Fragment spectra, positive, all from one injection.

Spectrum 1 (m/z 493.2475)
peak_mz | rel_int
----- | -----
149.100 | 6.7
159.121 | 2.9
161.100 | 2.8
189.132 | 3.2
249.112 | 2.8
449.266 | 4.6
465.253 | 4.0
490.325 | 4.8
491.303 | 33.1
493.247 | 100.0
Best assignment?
Losses from the precursor: CO to 465.253. Retention time: 5.3 min.

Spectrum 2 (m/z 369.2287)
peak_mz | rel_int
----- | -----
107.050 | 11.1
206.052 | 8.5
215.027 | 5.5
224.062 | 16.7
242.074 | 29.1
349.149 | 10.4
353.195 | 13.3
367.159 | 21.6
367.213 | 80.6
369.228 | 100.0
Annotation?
Ion formula probably C18H34NaO6+. Another ion of the same compound would help confirm this. Some main peaks are unassigned, so the spectrum may be mixed. Retention time: 4.5 min.

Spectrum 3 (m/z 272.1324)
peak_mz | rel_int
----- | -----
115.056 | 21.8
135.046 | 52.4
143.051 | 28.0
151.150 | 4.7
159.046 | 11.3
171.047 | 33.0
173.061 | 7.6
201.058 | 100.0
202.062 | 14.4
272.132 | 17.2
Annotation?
Candidate ion formulas, none certain: C13H22NO3S+, score 0.50. Retention time: 5.0 min.

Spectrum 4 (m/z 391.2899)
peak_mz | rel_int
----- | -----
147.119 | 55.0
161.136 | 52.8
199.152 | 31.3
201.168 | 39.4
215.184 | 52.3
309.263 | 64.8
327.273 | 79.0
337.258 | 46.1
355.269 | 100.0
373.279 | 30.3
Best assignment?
Losses from the precursor: H2O to 373.279, 2 H2O to 355.269, 3 H2O to 337.258, CH2O2 + H2O to 327.273. Candidate ion formulas, none certain: C21H43O4S+, score 0.26. Retention time: 5.4 min.

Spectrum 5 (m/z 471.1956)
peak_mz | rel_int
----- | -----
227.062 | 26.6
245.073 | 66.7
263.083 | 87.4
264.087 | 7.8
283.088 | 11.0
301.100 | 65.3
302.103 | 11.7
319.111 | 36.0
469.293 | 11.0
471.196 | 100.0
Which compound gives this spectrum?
Candidate ion formulas, none certain: C25H31N2O5S+, score 0.18. Retention time: 4.8 min.

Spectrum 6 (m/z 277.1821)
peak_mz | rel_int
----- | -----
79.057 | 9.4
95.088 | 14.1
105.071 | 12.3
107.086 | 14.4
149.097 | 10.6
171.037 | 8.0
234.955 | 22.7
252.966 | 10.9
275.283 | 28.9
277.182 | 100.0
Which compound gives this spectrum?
By mass alone: 107.086 C8H11+. Retention time: 5.2 min.

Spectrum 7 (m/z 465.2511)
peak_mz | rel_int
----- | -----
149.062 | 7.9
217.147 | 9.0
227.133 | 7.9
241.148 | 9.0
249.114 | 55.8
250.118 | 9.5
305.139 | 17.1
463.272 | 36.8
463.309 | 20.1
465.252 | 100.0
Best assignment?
Unknown. Retention time: 5.1 min.

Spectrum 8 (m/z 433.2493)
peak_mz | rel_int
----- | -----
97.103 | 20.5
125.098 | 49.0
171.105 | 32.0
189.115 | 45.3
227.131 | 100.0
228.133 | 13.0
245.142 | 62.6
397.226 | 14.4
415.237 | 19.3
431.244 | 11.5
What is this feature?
Ion formula C21H37O9+; adduct and structure open. This scan alone may not settle the call. Some main peaks are unassigned, so the spectrum may be mixed. Retention time: 4.8 min.

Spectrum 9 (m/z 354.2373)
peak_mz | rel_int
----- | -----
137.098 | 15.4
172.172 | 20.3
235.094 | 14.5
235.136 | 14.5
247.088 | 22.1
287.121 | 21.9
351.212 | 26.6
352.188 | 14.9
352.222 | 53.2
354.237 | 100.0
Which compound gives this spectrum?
Unknown. Retention time: 4.7 min.

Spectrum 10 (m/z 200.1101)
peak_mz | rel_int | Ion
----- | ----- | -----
80.052 | 3.5 | 
106.067 | 18.6 | C7H8N+ (C6H6O lost)
107.075 | 14.9 | 
108.046 | 17.7 | C6H6NO+ (C7H8 lost)
109.054 | 100.0 | 
110.056 | 3.2 | 
174.988 | 7.9 | 
176.983 | 5.9 | 
185.086 | 7.3 | 
200.110 | 24.9 | 
What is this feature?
Tentatively 3-(4-methylanilino)phenol, Cc1ccc(Nc2cccc(O)c2)cc1 or a related isomer (C13H13NO, [M+H]+). Likely class: Benzene and substituted derivatives. (p = 0.51). Retention time: 5.1 min.

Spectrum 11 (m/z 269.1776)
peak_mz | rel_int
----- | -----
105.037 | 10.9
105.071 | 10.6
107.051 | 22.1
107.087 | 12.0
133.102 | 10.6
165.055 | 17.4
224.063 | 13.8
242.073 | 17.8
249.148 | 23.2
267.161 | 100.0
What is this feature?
Ion formula probably C15H25O4+. This scan alone may not settle the call. Retention time: 4.5 min.

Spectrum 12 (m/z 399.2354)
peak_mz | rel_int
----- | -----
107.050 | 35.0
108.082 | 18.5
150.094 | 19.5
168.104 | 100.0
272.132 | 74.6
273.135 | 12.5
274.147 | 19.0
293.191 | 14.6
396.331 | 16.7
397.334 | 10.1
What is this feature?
By mass alone: 108.082 C7H10N+. Retention time: 4.5 min.

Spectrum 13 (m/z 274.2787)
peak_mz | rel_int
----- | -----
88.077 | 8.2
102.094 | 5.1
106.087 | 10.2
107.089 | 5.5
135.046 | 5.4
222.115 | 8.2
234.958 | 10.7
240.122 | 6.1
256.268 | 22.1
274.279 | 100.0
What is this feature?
Losses from the precursor: H2O to 256.268. By mass alone: 88.077 C4H10NO+. Retention time: 5.3 min.

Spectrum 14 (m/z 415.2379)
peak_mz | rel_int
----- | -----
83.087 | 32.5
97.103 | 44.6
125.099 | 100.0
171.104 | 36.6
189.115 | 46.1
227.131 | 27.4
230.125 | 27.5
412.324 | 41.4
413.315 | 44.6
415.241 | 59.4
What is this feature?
By mass alone: 97.103 C7H13+, 83.087 C6H11+. Retention time: 4.8 min.

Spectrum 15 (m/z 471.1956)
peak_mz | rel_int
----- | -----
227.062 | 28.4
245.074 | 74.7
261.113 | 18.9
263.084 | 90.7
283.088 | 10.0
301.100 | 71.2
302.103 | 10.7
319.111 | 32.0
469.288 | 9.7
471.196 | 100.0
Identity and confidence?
Candidate ion formulas, none certain: C25H31N2O5S+, score 0.08. Retention time: 4.9 min.

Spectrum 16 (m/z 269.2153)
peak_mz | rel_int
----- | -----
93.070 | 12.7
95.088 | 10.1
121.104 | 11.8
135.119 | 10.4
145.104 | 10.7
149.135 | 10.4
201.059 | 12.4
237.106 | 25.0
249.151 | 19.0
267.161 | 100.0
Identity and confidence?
By mass alone: 135.119 C10H15+, 95.088 C7H11+. Retention time: 5.1 min.

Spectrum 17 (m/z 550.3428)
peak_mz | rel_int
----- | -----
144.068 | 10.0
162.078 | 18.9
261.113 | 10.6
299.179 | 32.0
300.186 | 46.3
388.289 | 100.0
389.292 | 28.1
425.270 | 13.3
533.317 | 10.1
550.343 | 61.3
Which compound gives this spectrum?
Losses from the precursor: NH3 to 533.317, C6H10O5 to 388.289. Candidate ion formulas, none certain: C30H48NO8+, score 0.35; C27H52NO8S+, score 0.17; C36H44N3O2+, score 0.16. Retention time: 4.6 min.

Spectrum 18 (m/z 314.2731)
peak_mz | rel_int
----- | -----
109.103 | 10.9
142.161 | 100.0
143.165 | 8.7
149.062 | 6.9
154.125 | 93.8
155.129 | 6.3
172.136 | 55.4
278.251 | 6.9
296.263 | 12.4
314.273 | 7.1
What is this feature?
Ion formula probably C18H36NO3+. This scan alone may not settle the call. Some main peaks are unassigned, so the spectrum may be mixed. Retention time: 4.8 min.

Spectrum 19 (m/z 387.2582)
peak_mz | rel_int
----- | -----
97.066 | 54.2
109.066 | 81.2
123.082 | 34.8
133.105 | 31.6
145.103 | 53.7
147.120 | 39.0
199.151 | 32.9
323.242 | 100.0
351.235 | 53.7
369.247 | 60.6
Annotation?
Ion formula C24H35O4+; adduct and structure open. This scan alone may not settle the call. Some main peaks are unassigned, so the spectrum may be mixed. Retention time: 5.3 min.

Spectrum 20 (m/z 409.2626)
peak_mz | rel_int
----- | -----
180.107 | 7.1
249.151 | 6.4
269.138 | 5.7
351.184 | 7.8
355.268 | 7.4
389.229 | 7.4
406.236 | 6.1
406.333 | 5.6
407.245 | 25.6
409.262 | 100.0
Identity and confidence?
No annotation. Retention time: 5.4 min.

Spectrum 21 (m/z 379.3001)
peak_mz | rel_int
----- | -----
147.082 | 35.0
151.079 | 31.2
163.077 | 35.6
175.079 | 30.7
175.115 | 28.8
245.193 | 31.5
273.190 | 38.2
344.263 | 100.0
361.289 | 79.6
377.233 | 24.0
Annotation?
Ion formula probably C22H39N2O3+. Retention time: 4.8 min.

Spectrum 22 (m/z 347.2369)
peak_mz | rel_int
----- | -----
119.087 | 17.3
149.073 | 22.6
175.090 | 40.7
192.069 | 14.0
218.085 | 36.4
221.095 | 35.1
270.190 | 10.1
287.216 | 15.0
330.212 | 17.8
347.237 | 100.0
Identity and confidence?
Ion formula C20H31N2O3+; adduct and structure open. This scan alone may not settle the call. Retention time: 5.3 min.

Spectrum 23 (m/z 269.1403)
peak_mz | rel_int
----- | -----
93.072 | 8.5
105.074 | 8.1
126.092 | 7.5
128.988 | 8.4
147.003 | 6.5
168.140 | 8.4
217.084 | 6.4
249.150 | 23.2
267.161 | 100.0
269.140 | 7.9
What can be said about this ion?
Ion formula probably C14H21O5+. This scan alone may not settle the call. Some main peaks are unassigned, so the spectrum may be mixed. Retention time: 5.3 min.

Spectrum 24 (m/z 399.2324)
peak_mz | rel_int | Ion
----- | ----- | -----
107.051 | 34.9 | C7H7O+
108.082 | 20.9 | C7H10N+
126.093 | 4.6 | C7H12NO+
150.094 | 18.3 | C9H12NO+
168.104 | 100.0 | 
169.108 | 9.6 | 
233.168 | 4.4 | C14H21N2O+
274.147 | 14.3 | C16H20NO3+
275.179 | 7.8 | 
293.190 | 11.9 | 
Annotation?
Likely formula C23H30N2O4 ([M+H]+, ion C23H31N2O4+). (p = 0.85). Retention time: 4.5 min.

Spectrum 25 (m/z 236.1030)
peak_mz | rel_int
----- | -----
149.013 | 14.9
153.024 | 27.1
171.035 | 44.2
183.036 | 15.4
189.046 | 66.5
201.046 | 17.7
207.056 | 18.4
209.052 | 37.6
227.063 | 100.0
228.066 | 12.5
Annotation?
Unknown. Retention time: 4.9 min.

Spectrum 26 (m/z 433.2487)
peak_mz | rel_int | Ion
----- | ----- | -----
97.103 | 23.5 | C7H13+
107.086 | 11.6 | C8H11+
125.098 | 62.5 | C8H13O+
171.105 | 35.2 | 
189.115 | 56.9 | 
227.131 | 90.8 | C12H19O4+
245.141 | 100.0 | C12H21O5+
246.146 | 14.4 | 
415.238 | 12.0 | C21H35O8+ (H2O lost)
431.246 | 14.0 | 
What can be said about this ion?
Ion formula probably C21H37O9+. Retention time: 4.8 min.

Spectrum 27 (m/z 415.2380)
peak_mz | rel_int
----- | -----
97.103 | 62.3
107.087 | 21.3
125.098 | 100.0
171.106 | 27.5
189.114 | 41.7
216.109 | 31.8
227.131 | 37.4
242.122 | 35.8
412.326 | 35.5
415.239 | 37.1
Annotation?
Ion formula probably C21H35O8+. This scan alone may not settle the call. Retention time: 4.8 min.

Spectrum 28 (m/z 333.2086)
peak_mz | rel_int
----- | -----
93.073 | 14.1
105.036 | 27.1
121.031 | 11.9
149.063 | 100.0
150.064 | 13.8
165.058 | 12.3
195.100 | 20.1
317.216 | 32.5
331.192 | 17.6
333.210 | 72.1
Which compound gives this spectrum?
Candidate ion formulas, none certain: C17H33O4S+, score 0.16. Retention time: 5.2 min.

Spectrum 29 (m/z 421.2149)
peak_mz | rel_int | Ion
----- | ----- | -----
107.051 | 4.8 | C7H7O+
125.097 | 4.4 | C8H13O+
148.076 | 8.3 | C9H10NO+
157.086 | 4.3 | C8H13O3+
168.104 | 5.0 | C9H14NO2+
227.130 | 5.6 | 
231.124 | 5.3 | 
245.143 | 6.5 | 
419.244 | 37.8 | 
421.215 | 100.0 | C23H30N2NaO4+ (precursor)
Which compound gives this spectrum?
Likely formula C23H30N2O4 ([M+Na]+, ion C23H30N2NaO4+). Another ion of the same compound would help confirm this. (p = 0.71). Retention time: 4.5 min.

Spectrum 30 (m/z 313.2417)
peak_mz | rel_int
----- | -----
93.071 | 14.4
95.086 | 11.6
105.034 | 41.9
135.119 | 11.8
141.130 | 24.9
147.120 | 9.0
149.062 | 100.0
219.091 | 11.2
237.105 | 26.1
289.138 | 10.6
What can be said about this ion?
Ion formula C18H33O4+; adduct and structure open. This scan alone may not settle the call. Some main peaks are unassigned, so the spectrum may be mixed. Retention time: 5.1 min.

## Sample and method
Sample origin: Homo sapiens
Instrument: impact
Material: feces
Extract: methanol-water (1:1)
Method: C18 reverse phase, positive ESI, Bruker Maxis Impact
Clinical group: healthy
Data set: SEED Grants - - Fecal
Accession: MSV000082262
